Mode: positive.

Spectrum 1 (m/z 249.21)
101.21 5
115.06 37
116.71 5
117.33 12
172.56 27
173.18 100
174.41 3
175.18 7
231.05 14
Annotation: Best ion formula, uncertain: C13H29O4+. The call may need more than this one scan. RT = 359 s Energy setting: 35.

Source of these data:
Species named by the depositors: Arabidopsis thaliana
Acquired on: LTQ-FT (Thermo Fisher Scientific)
Sample: tissue: leaf; isolate: KDRI2022_SE20_AT0001; genotype: wild-type; organism: Arabidopsis thaliana
Data set: Arabidopsis thaliana leaf metabolite analysis for a software test
Accession: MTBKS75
